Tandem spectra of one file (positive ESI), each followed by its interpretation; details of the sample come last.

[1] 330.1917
59.061	81
69.034	38	C4H5O+
74.097	12	C4H12N+
81.071	6	C6H9+
83.050	24	C5H7O+
85.029	15	C4H5O2+
87.045	11	C4H7O2+
88.113	24	C5H14N+
107.086	34	C8H11+
111.044	17	C6H7O2+
115.040	20	C5H7O3+
129.055	44	C6H9O3+
135.081	100	C9H11O+
147.065	25	C6H11O4+
165.076	63	C6H13O5+
198.149	18	C11H20NO2+
299.150	15	C15H23O6+ (CH5N lost)
330.192	52	C16H28NO6+ (precursor)
Which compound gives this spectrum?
Ion formula probably C16H28NO6+. (p = 0.50). Retention 106 s.

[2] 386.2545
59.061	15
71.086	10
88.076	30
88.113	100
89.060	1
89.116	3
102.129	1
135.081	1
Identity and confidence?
By mass alone: 88.113 C5H14N+, 88.076 C4H10NO+, 71.086 C5H11+, 59.061 C2H7N2+. Formula candidates: C21H32N5O2+ (94% of fragment height). Retention 105 s.

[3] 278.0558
57.071	5	C4H9+
71.050	9	C4H7O+
82.990	13	H4O3P+
83.050	14	C5H7O+
97.005	12	CH6O3P+
101.060	4	C5H9O2+
117.010	10
119.071	5	C5H11O3+
135.021	4	C4H8O3P+
147.021	4
149.024	100
165.031	14	C5H10O4P+
183.042	40
201.052	5
215.068	4
229.003	28	C5H11O6P2+ (CH7NO lost)
237.050	5
261.029	23	C6H15O7P2+ (NH3 lost)
Best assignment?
Ion formula probably C6H18NO7P2+. (p = 0.52). Retention 100 s.

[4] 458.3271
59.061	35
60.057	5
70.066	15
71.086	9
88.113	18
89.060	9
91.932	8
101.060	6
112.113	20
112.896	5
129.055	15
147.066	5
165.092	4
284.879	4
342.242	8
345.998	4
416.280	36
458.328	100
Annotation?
Precursor loses C3H6 to 416.280. By mass alone: 112.113 C7H14N+, 89.060 C4H9O2+, 88.113 C5H14N+, 71.086 C5H11+, 70.066 C4H8N+, 59.061 C2H7N2+. Commonly read as 89.060 (polyethylene glycol unit), 70.066 (proline immonium), though other structures fit. Retention 103 s.

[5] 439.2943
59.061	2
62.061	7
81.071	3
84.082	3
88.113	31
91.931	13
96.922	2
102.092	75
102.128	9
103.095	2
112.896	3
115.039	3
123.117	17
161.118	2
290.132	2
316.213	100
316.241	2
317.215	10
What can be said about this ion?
By mass alone: 123.117 C9H15+, 102.128 C6H16N+, 88.113 C5H14N+, 62.061 C2H8NO+. Retention 103 s.

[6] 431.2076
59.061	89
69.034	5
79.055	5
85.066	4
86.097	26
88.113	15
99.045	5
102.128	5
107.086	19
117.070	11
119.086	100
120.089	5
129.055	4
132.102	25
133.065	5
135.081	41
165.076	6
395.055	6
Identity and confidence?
By mass alone: 119.086 C9H11+, 117.070 C9H9+, 107.086 C8H11+, 88.113 C5H14N+, 86.097 C5H12N+, 59.061 C2H7N2+. Commonly read as 86.097 (leucine or isoleucine immonium), though other structures fit. Formula candidates: C25H27N4O3+ (93% of fragment height). Retention 109 s.

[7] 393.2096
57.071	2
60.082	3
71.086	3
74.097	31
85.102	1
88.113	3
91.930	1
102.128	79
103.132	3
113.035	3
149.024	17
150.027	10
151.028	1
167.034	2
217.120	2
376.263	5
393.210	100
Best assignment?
The ion is C16H34NaO9+. This ion alone may not settle the call. Some main peaks are unassigned, so the spectrum may be mixed. Retention 100 s.

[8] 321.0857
71.050	51	C4H7O+
82.990	45	H4O3P+
83.050	95	C5H7O+
97.006	77	CH6O3P+
101.060	33	C5H9O2+
113.000	21	CH6O4P+
117.011	17
119.071	44	C5H11O3+
127.016	24	C2H8O4P+
135.021	16	C4H8O3P+
165.031	42	C5H10O4P+
183.042	74	C5H12O5P+
195.042	100	C6H12O5P+
197.058	32	C6H14O5P+
201.053	67
215.068	46
229.003	24
279.040	55	C6H17O8P2+ (C3H6 lost)
Best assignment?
Ion formula probably C9H23O8P2+. (p = 0.56). Retention 102 s.
Chance of each structure for C9H22O8P2 [M+H]+: COP(O)OCC(CO)(CO)COP(O)OC(C)C (in silico): 17%; other: 83%

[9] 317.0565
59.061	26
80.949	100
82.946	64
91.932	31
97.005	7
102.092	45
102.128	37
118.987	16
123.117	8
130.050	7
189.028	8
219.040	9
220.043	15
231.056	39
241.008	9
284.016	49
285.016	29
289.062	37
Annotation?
Precursor loses CO to 289.062, C3H2O3 to 231.056. By mass alone: 102.128 C6H16N+, 59.061 C2H7N2+. Retention 98 s.

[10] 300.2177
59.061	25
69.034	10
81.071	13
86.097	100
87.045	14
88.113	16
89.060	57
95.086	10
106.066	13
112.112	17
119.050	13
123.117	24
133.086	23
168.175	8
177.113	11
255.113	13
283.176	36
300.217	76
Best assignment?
By mass alone: 168.175 C11H22N+, 112.112 C7H14N+, 95.086 C7H11+, 89.060 C4H9O2+, 88.113 C5H14N+, 87.045 C4H7O2+, 86.097 C5H12N+, 81.071 C6H9+, 59.061 C2H7N2+. Commonly read as 89.060 (polyethylene glycol unit), 86.097 (leucine or isoleucine immonium), though other structures fit. Retention 102 s.

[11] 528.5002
57.071	64	C4H9+
59.061	100
70.066	4
71.086	94	C5H11+
85.102	55	C6H13+
88.113	9
91.930	10
99.118	4	C7H15+
101.060	33	C5H9O2+
111.044	27	C6H7O2+
112.113	15
129.055	40	C6H9O3+
147.065	29	C6H11O4+
311.258	33
329.270	14	C19H37O4+
376.287	5
487.354	27
511.474	19	C32H63O4+ (NH3 lost)
Identity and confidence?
Likely formula C32H62O4 ([M+NH4]+, ion C32H66NO4+). Class: Fatty Acyls. (p = 0.89). Retention 110 s.
Chance of each structure for C32H62O4 [M+NH4]+: bis(11-methyldodecyl) hexanedioate, CC(C)CCCCCCCCCCOC(=O)CCCCC(=O)OCCCCCCCCCCC(C)C: 16%; ditridecyl hexanedioate, CCCCCCCCCCCCCOC(=O)CCCCC(=O)OCCCCCCCCCCCCC: 12%; other: 72%

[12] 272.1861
58.066	65	C3H8N+
59.061	11
81.071	12	C6H9+
84.082	6	C5H10N+
88.113	100	C5H14N+
95.086	5	C7H11+
96.922	5
109.065	6	C7H9O+
111.045	29	C6H7O2+
115.039	3
121.101	3
123.117	24	C9H15+
130.051	5	C5H8NO3+
140.143	7	C9H18N+
167.107	14	C10H15O2+
209.118	5	C12H17O3+ (C2H9NO lost)
255.123	14
272.186	69	C14H26NO4+ (precursor)
Which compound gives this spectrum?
Likely formula C14H25NO4 ([M+H]+, ion C14H26NO4+). (p = 0.84). Retention 104 s.
Chance of each structure for C14H25NO4 [M+H]+: CC1(C)CC(OC(=O)CCCC(=O)O)CC(C)(C)N1: 28%; COC(=O)CCC(=O)OC1CC(C)(C)NC(C)(C)C1: 20%; other: 52%

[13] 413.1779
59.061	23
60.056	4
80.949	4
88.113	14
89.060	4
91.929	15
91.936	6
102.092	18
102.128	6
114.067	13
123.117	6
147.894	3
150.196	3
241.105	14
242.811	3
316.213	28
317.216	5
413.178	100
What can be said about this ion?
The ion is C18H30NaO9+. This ion alone may not settle the call. Retention 103 s.

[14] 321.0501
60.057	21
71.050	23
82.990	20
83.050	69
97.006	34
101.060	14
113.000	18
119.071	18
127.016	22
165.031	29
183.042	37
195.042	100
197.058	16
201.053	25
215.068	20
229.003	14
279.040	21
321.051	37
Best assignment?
Precursor loses C2H2O to 279.040. By mass alone: 119.071 C5H11O3+. Formula candidates: C8H19O9P2+ (97% of fragment height). Retention 99 s.

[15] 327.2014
59.050	8	C3H7O+
59.061	14
59.976	3
88.113	5
89.060	100	C4H9O2+
91.933	7
98.985	4
103.076	5	C5H11O2+
117.055	58	C5H9O3+
121.854	3
133.086	48	C6H13O3+
177.112	7	C8H17O4+
221.077	5
239.147	4
311.171	21	C13H27O8+ (CH4 lost)
327.200	16	C14H31O8+ (precursor)
What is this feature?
[M+H]+ of C14H30O8; best candidate, uncertain: heptaethylene glycol, OCCOCCOCCOCCOCCOCCOCCO. (p = 0.67). Retention 101 s.
Chance of each structure for C14H30O8 [M+H]+: heptaethylene glycol, OCCOCCOCCOCCOCCOCCOCCO: 67%; other: 33%

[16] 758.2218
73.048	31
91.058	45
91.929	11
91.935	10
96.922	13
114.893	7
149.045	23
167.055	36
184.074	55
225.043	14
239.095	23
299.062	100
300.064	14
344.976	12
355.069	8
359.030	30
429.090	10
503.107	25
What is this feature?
Reads as siloxane background ion. (p = 0.95). Retention 103 s.

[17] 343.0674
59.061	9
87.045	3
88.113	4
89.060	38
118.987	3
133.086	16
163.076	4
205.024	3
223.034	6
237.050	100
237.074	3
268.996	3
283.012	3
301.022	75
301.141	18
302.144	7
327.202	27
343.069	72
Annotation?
Precursor loses C3H6 to 301.022. By mass alone: 89.060 C4H9O2+, 59.061 C2H7N2+. Commonly read as 89.060 (polyethylene glycol unit), though other structures fit. Retention 101 s.

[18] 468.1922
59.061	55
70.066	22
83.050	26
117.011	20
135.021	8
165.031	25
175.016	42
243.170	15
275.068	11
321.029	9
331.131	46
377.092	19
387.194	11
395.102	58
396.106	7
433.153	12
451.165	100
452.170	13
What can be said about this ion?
Precursor loses NH3 to 451.165. By mass alone: 70.066 C4H8N+, 59.061 C2H7N2+. Commonly read as 70.066 (proline immonium), though other structures fit. Formula candidates: C21H31N3O7P+ (89% of fragment height); C20H30N5O6S+ (90% of fragment height). Retention 109 s.

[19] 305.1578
59.061	13
69.035	7	C4H5O+
71.050	3
85.029	4
95.087	6	C7H11+
97.048	3
97.066	8	C6H9O+
99.045	8	C5H7O2+
101.061	6	C5H9O2+
111.045	6	C6H7O2+
113.060	100	C6H9O2+
114.064	14
171.084	34
180.103	6
200.202	3
244.227	13
288.001	4
305.158	52	C12H26NaO7+ (precursor)
What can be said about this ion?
[M+Na]+ of C12H26O7, probably Hexaethylene glycol, OCCOCCOCCOCCOCCOCCO. This ion alone may not settle the call. (p = 0.73). Retention 109 s.

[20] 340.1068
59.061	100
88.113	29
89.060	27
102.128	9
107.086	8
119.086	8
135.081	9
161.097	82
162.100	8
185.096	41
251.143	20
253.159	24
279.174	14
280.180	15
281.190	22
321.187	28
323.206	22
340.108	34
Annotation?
By mass alone: 119.086 C9H11+, 107.086 C8H11+, 102.128 C6H16N+, 89.060 C4H9O2+, 88.113 C5H14N+, 59.061 C2H7N2+. Commonly read as 89.060 (polyethylene glycol unit), though other structures fit. Retention 109 s.

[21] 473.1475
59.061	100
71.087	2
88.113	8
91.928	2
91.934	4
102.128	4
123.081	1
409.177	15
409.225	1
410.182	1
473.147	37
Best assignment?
By mass alone: 88.113 C5H14N+, 59.061 C2H7N2+. Retention 110 s.

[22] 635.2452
55.076	4
59.061	100	C2H7N2+
71.014	4
88.113	7	C5H14N+
91.933	24
184.073	6
321.131	43
337.103	100
436.091	5	C23H15N3NaO5+
535.694	6
564.189	5
602.156	5
Best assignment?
Likely formula C34H36N4O7 ([M+Na]+, ion C34H36N4NaO7+). This ion alone may not settle the call. (p = 0.80). Retention 110 s.

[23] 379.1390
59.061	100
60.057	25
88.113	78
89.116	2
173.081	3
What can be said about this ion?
By mass alone: 88.113 C5H14N+, 59.061 C2H7N2+. Retention 101 s.

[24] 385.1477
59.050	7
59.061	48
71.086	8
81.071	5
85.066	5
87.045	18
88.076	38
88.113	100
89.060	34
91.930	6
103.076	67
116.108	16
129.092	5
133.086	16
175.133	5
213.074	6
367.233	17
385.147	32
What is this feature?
Likely formula C16H26O9 ([M+Na]+, ion C16H26NaO9+). Some main peaks are unassigned, so the spectrum may be mixed. Retention 104 s.

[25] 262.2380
57.071	3	C4H9+
70.066	7	C4H8N+
71.086	3	C5H11+
81.071	1
83.050	1
85.029	3	C4H5O2+
88.076	17	C4H10NO+
91.930	3
99.081	3	C6H11O+
102.092	10	C5H12NO+
113.060	2	C6H9O2+
127.076	2
157.101	1
160.046	1
200.201	55	C12H26NO+ (C2H6O2 lost)
201.204	4
244.227	4	C14H30NO2+ (H2O lost)
262.238	100	C14H32NO3+ (precursor)
Best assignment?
[M+H]+ of C14H31NO3; best candidate, uncertain: 2-[2-(2-hydroxyethoxy)ethyl-octylamino]ethanol, CCCCCCCCN(CCO)CCOCCO. Class: Organonitrogen compounds. (p = 0.69). Retention 108 s.
Chance of each structure for C14H31NO3 [M+H]+: 2-[2-(2-hydroxyethoxy)ethyl-octylamino]ethanol, CCCCCCCCN(CCO)CCOCCO: 69%; other: 31%

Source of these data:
Source: Homo sapiens
Mass spectrometer: Q-Exactive
Preparation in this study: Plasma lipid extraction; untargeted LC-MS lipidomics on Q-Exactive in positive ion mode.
Clinical group: early-stage lung cancer
Material: plasma
Method: positive mode LC-MS, Q-Exactive
Project: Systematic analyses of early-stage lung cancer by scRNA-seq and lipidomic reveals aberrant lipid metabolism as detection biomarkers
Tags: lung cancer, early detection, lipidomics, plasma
